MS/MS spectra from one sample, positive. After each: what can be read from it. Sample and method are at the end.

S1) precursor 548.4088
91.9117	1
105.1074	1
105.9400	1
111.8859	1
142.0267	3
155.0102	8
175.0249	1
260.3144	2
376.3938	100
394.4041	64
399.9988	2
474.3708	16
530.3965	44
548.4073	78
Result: Ranked ion formulas (unconfirmed): C29H59NO6P+ (score 0.42, explains 80%). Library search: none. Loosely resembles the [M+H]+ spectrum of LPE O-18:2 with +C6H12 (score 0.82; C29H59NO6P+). Elutes at 42.1 min.

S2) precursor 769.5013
95.1105	2
97.1009	2
120.9661	47
129.8772	2
184.0733	13	C9H12O4+•
190.0020	2
195.0032	11	C3H9NaO6P+
223.9954	2
249.0861	2
275.8573	2
297.8886	2
311.2582	69	C19H35O3+
313.2735	29	C19H37O3+
323.9615	2
333.2402	7	C19H34NaO3+
337.2743	28	C21H37O3+
339.2895	67	C21H39O3+
359.2558	8	C21H36NaO3+
361.2701	8	C21H38NaO3+
389.7869	2
413.2055	5	C19H35NaO6P+
431.2170	100	C19H37NaO7P+
433.2329	18	C19H39NaO7P+
441.2358	6	C21H39NaO6P+
457.2328	21	C21H39NaO7P+
459.2484	85	C21H41NaO7P+
470.0775	2
517.0996	2
524.6552	2
525.1636	2
564.3443	2
599.8182	2
705.6267	2
740.1268	2
751.0441	3
Result: Ion formula probably C40H75NaO10P+. Class: Glycerophospholipids. Estimated probability 0.69. Elutes at 42.2 min.

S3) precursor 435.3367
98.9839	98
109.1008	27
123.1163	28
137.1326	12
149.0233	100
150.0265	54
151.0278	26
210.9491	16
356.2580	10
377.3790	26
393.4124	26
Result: By mass alone: 137.1326 C10H17+, 123.1163 C9H15+, 109.1008 C8H13+. Formula: undetermined. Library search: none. Elutes at 42.2 min.

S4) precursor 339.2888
93.0696	3	C7H9+
95.0852	11	C7H11+
97.0646	2	C6H9O+
97.1009	10	C7H13+
99.0800	1	C6H11O+
107.0854	3	C8H11+
109.1010	9	C8H13+
111.0805	2	C7H11O+
111.1167	4	C8H15+
121.1011	11	C9H13+
123.1168	4	C9H15+
125.0960	2	C8H13O+
125.1325	1	C9H17+
135.1169	10	C10H15+
137.1322	2	C10H17+
139.1117	2	C9H15O+
149.1325	6	C11H17+
151.1486	2	C11H19+
153.1272	2	C10H17O+
163.1481	3	C12H19+
165.1637	1	C12H21+
167.1432	1	C11H19O+
177.1639	2	C13H21+
181.1587	1	C12H21O+
191.1789	1	C14H23+
205.1944	1	C15H25+
247.2419	4	C18H31+ (loss of C3H8O3)
265.2527	6	C18H33O+ (loss of C3H6O2)
303.3062	1
339.2892	100	C21H39O3+ precursor
Result: Ion C21H39O3+, likely [M+H-H2O]+ of C21H40O4; structure open. Estimated probability 0.84. Elutes at 42.4 min.

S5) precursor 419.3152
95.0852	5	C7H11+
123.1155	3
149.0232	100	C8H5O3+
149.0596	11	C9H9O2+
153.0543	6	C8H9O3+
169.0396	3
182.8036	3
206.8236	3
364.3945	2
Result: Ion C26H43O4+, likely [M+H]+ of C26H42O4; structure open. Class: Benzene and substituted derivatives. Estimated probability 0.86. Elutes at 42.9 min.
Ranked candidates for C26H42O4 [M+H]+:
Diisononyl phthalate, CC(C)CCCCCCOC(=O)c1ccccc1C(=O)OCCCCCCC(C)C, p=0.29
Octyl decyl phthalate, CCCCCCCCCCOC(=O)c1ccccc1C(=O)OCCCCCCCC, p=0.06
1-O-dodecyl 2-O-(4-methylpentyl) benzene-1,2-dicarboxylate, CCCCCCCCCCCCOC(=O)c1ccccc1C(=O)OCCCC(C)C, p=0.04
Dinonyl phthalate, CCCCCCCCCOC(=O)c1ccccc1C(=O)OCCCCCCCCC, p=0.04
Di(2-nonyl) phthalate, CCCCCCCC(C)OC(=O)c1ccccc1C(=O)OC(C)CCCCCCC, p=0.03
not listed, p=0.54

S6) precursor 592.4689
104.1068	100	C5H14NO+
124.9999	4
184.0735	20	C5H15NO4P+
314.3411	2
574.4620	1
592.4705	50	C32H67NO6P+ precursor
Result: Ion C32H67NO6P+, likely [M+H]+ of C32H66NO6P; structure open. Class: Glycerophospholipids. Estimated probability 0.98. Elutes at 42.9 min.

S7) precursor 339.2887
93.0696	2	C7H9+
95.0852	12	C7H11+
97.0644	2	C6H9O+
97.1009	9	C7H13+
107.0855	3	C8H11+
109.1010	8	C8H13+
111.0807	2	C7H11O+
111.1167	5	C8H15+
121.1011	10	C9H13+
123.1168	3	C9H15+
125.0962	2	C8H13O+
125.1322	1	C9H17+
135.1169	11	C10H15+
137.1319	2	C10H17+
139.1118	2	C9H15O+
149.1322	6	C11H17+
151.1485	2	C11H19+
153.1272	2	C10H17O+
163.1480	3	C12H19+
165.1636	1	C12H21+
167.1436	1	C11H19O+
177.1633	2	C13H21+
181.1586	1	C12H21O+
191.1780	1
205.1951	1	C15H25+
209.8402	1
228.0060	1
247.2420	4	C18H31+ (loss of C3H8O3)
265.2523	6	C18H33O+ (loss of C3H6O2)
339.2892	100	C21H39O3+ precursor
Result: Ion C21H39O3+, likely [M+H-H2O]+ of C21H40O4; structure open. Estimated probability 0.84. Elutes at 43.4 min.

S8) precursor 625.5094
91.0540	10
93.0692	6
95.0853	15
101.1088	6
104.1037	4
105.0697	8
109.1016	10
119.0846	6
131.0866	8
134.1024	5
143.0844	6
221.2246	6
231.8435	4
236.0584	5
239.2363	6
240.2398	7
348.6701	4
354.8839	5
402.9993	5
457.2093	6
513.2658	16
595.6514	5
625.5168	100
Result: Ion formula probably C41H67O4+. What was isolated is the M+2 isotope of that ion. Elutes at 43.4 min.

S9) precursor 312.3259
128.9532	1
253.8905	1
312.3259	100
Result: Ion formula probably C20H42NO+. A better scan would help confirm this. Elutes at 43.5 min.

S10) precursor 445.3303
97.1009	6	C7H13+
108.8661	5
133.9109	6
139.1480	11	C10H19+
144.9184	5
149.0232	100	C8H5O3+
149.0451	8
200.7969	4
341.0177	19
352.2932	5
359.0288	14
429.0916	5
Result: Ion C28H45O4+, likely [M+H]+ of C28H44O4; structure open. Estimated probability 0.82. Elutes at 43.5 min.
Ranked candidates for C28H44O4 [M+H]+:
CCCCCCC=CCCOC(=O)c1ccccc1C(=O)OCCCCCCCCCC (in silico), p=0.11
not listed, p=0.89

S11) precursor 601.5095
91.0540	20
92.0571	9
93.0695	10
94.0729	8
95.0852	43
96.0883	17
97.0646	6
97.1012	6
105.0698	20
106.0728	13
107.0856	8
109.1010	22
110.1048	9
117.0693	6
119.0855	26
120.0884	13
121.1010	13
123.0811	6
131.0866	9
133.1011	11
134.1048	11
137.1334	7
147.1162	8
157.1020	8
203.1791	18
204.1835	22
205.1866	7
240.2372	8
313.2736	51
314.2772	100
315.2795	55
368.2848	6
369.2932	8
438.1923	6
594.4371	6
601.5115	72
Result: By mass alone: 147.1162 C11H15+, 133.1011 C10H13+, 121.1010 C9H13+, 119.0855 C9H11+, 117.0693 C9H9+, 109.1010 C8H13+, 107.0856 C8H11+, 105.0698 C8H9+, 97.1012 C7H13+, 97.0646 C6H9O+, 95.0852 C7H11+, 93.0695 C7H9+, 91.0540 C7H7+. Formula: undetermined. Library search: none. Elutes at 44.2 min.

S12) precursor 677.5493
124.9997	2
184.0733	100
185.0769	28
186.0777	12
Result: Likely inorganic or metal-containing ion. A better scan would help confirm this. Estimated probability 0.78. Elutes at 44.5 min.

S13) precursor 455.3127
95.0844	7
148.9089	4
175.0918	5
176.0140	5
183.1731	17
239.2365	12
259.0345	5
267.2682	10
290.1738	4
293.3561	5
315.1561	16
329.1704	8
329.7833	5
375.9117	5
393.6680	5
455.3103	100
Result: Ion formula probably C27H44NaO4+. This ion alone may not settle the call. Elutes at 44.6 min.

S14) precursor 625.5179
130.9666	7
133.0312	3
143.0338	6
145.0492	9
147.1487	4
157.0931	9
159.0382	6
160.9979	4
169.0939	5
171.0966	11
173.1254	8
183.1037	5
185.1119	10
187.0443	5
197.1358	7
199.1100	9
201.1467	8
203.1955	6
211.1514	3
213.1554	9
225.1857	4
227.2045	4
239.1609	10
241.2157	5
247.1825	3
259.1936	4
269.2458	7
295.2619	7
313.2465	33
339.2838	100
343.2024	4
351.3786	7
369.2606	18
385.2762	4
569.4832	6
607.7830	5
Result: The ion is C41H69O4+. A better scan would help confirm this. Some main peaks are unassigned, so the spectrum may be mixed. Elutes at 44.9 min.

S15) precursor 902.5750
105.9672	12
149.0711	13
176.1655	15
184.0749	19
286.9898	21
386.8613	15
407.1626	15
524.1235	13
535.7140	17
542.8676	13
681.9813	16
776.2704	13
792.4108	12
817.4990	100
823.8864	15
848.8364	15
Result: Ion formula probably C47H85NO13P+. This ion alone may not settle the call. Elutes at 45.0 min.

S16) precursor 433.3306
95.0851	1
98.9839	18
109.1006	2
123.1166	1
149.0233	100	C8H5O3+
167.0341	1
208.9543	2
210.9501	3
Result: Ion formula probably C27H45O4+. Estimated probability 0.58. Elutes at 45.1 min.
Ranked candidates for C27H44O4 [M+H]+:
2-O-decyl 1-O-nonyl benzene-1,2-dicarboxylate, CCCCCCCCCCOC(=O)c1ccccc1C(=O)OCCCCCCCCC, p=0.16
not listed, p=0.84

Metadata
Organism or sample type: Homo sapiens
Acquired on: LTQ Orbitrap Velos
Sample: method: lipidomics, positive mode; time: 0 hours; treatment: mock infection; material: Calu-3 2B4 cells
Dataset: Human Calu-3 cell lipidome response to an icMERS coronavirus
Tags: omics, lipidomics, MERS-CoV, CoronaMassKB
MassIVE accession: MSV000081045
